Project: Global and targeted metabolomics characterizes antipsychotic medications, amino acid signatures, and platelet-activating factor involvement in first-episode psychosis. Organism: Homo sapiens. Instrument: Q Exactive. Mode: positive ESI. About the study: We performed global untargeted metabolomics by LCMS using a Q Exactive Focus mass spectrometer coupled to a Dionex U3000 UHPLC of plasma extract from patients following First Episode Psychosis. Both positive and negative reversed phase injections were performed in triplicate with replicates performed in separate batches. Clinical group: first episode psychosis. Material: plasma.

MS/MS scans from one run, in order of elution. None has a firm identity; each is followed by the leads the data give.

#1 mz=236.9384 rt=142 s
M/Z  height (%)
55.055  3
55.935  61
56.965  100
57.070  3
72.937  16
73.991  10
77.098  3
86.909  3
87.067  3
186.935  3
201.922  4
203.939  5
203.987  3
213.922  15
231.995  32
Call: Likely inorganic or metal-containing ion.

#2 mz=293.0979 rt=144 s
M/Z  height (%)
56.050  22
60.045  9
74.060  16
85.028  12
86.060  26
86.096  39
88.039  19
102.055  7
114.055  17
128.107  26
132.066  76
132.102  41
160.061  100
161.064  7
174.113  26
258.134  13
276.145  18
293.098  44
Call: [M+H]+ of C10H16N2O8; probably EDTA, O=C(O)CN(CCN(CC(=O)O)CC(=O)O)CC(=O)O or a near isomer. Class: Carboxylic acids and derivatives.
Candidates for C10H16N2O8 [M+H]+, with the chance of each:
  EDTA, O=C(O)CN(CCN(CC(=O)O)CC(=O)O)CC(=O)O, p=0.43
  O=CC(O)N(CCN(CC(=O)O)CC(=O)O)CC(=O)O, p=0.04
  CC(=O)ON(CCN(CC(=O)O)CC(=O)O)CC(=O)O, p=0.04
  C=C(OO)N(CCN(CC(=O)O)CC(=O)O)C(=C)OO, p=0.03
  other, p=0.46
Peak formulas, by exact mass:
  293.098 precursor
  174.113 C8H16NO3+
  160.061 C6H10NO4+
  132.102 C6H14NO2+
  132.066 C5H10NO3+
  128.107 C7H14NO+
  114.055 C5H8NO2+
  102.055 C4H8NO2+
  88.039 C3H6NO2+
  86.096 C5H12N+
  86.060 C4H8NO+
  85.028 C4H5O2+
  74.060 C3H8NO+
  60.045 C2H6NO+
  56.050 C3H6N+

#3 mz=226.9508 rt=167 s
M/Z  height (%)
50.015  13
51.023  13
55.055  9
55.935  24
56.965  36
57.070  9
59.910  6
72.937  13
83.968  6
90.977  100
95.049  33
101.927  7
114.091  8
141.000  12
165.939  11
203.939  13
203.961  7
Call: Unassigned.

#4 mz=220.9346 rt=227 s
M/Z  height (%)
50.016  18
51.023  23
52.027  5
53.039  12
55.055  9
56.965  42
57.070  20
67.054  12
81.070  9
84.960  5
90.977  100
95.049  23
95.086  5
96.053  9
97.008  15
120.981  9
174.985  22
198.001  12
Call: Unknown.

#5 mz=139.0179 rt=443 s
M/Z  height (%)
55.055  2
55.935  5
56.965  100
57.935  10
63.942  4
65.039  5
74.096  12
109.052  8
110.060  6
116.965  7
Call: Unknown.

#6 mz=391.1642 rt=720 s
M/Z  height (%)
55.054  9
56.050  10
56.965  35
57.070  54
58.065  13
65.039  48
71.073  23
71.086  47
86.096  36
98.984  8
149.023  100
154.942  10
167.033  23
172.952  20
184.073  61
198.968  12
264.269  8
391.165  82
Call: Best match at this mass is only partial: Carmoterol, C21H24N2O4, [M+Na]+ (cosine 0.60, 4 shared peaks). Tentative formulas, best first: C23H23N2O4+ (score 0.19, explains 73%). Small ions: 86.096 C5H12N+, 71.086 C5H11+, 65.039 C5H5+, 58.065 C3H8N+, 57.070 C4H9+, 56.050 C3H6N+, 55.054 C4H7+.

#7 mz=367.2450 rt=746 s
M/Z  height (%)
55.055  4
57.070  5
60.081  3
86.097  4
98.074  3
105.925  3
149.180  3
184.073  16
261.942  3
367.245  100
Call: Small ions: 86.097 C5H12N+, 60.081 C3H10N+, 57.070 C4H9+, 55.055 C4H7+.
